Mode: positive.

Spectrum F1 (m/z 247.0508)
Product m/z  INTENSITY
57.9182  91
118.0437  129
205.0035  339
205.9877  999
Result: Reads as inorganic or metal-containing ion. A better scan would help confirm this. It comes off at 3.9 min.

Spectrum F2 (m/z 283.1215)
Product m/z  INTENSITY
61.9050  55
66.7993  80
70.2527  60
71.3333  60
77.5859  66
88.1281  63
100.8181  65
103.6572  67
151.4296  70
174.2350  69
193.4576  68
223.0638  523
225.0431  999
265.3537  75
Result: Best ion formula, uncertain: C14H20ClN2O2+. It comes off at 4.0 min.
Peaks:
223.0638: C11H12ClN2O+
225.0431: C10H10ClN2O2+
Candidates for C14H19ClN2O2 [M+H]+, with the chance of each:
Eprobemide, O=C(NCCCN1CCOCC1)c1ccc(Cl)cc1: 0.11
not listed: 0.89

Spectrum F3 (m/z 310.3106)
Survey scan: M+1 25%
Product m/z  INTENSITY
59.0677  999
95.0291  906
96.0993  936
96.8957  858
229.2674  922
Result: Best ion formula, uncertain: C20H40NO+. A better scan would help confirm this. Some main peaks are unassigned, so the spectrum may be mixed. It comes off at 4.0 min.

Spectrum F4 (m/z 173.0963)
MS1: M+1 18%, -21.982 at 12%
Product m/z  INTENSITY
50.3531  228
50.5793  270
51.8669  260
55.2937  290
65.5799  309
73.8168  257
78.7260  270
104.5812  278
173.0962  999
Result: Best ion formula, uncertain: C12H13O+. Possibly formed in the source. Some main peaks are unassigned, so the spectrum may be mixed. It comes off at 4.0 min.

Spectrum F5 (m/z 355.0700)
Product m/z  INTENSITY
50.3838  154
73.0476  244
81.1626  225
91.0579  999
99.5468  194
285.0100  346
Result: Reads as siloxane background ion. It comes off at 4.0 min.

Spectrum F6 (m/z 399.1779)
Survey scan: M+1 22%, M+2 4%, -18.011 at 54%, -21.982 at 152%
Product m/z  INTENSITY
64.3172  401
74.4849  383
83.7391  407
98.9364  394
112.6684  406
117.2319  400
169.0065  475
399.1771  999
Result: The ion is C21H28NaO6+. This ion alone may not settle the call. Some main peaks are unassigned, so the spectrum may be mixed. It comes off at 4.0 min.

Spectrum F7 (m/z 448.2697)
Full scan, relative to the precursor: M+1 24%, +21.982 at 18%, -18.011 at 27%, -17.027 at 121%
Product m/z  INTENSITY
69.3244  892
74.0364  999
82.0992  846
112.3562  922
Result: Best ion formula, uncertain: C25H38NO6+. A better scan would help confirm this. Some main peaks are unassigned, so the spectrum may be mixed. It comes off at 4.0 min.

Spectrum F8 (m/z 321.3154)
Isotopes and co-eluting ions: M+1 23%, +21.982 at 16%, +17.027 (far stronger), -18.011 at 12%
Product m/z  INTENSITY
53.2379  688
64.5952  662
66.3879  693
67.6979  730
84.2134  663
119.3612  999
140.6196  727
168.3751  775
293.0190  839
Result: The ion is C22H41O+. This ion alone may not settle the call. Some main peaks are unassigned, so the spectrum may be mixed. It comes off at 4.0 min.

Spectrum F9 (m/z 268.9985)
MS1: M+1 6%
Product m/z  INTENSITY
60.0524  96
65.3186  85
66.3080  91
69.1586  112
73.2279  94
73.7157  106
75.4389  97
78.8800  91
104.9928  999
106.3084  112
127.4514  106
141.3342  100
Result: Likely salt cluster ion: C6H9O6Na4+. A better scan would help confirm this. It comes off at 4.1 min.

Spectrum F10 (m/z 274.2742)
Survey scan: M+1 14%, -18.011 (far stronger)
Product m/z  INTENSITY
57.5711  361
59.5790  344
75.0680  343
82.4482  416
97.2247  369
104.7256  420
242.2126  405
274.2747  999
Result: Best ion formula, uncertain: C16H36NO2+. A better scan would help confirm this. Some main peaks are unassigned, so the spectrum may be mixed. It comes off at 4.1 min.

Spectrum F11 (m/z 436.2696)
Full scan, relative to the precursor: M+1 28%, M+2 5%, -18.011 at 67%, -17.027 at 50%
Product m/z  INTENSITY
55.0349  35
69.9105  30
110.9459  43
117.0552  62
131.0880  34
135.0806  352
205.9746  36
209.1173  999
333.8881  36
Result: Likely CC(C)OCC(O)COc1ccc(C(C)(C)c2ccc(OCC(O)CO)cc2)cc1 (C24H34O6, [M+NH4]+). Likely class: Benzene and substituted derivatives. It comes off at 4.1 min.
Peaks:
117.0552: C5H9O3+
135.0806: C9H11O+
209.1173: C12H17O3+
Candidates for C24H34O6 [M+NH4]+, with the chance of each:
CC(C)OCC(O)COc1ccc(C(C)(C)c2ccc(OCC(O)CO)cc2)cc1: 0.78
not listed: 0.22

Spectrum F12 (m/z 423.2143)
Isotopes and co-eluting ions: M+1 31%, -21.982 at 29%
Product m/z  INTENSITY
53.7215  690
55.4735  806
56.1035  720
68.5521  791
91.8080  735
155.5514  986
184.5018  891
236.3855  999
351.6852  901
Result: The ion is C24H32NaO5+. This ion alone may not settle the call. Some main peaks are unassigned, so the spectrum may be mixed. It comes off at 4.1 min.

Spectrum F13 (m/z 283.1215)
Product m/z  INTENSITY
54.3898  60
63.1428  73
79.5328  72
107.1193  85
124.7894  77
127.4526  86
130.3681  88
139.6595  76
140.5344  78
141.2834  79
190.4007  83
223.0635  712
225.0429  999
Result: Reads as siloxane background ion. It comes off at 4.1 min.

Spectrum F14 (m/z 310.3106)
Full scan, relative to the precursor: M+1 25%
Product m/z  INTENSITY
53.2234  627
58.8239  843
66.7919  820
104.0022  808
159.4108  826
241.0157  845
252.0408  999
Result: Best ion formula, uncertain: C20H40NO+. A better scan would help confirm this. Some main peaks are unassigned, so the spectrum may be mixed. It comes off at 4.2 min.

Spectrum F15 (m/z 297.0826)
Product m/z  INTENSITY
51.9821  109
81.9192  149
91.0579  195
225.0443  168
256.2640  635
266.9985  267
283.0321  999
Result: Reads as metal adduct ion. It comes off at 4.2 min.

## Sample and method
Organism: Homo sapiens
MS platform: Thermo Scientific Q Exactive Orbitrap
Treatment: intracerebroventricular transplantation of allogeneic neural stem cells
Time: run-in end (before transplantation)
Material: cerebrospinal fluid
Clinical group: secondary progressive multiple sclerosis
Method: lipidomics positive mode
Run details: time group: REND
Dataset: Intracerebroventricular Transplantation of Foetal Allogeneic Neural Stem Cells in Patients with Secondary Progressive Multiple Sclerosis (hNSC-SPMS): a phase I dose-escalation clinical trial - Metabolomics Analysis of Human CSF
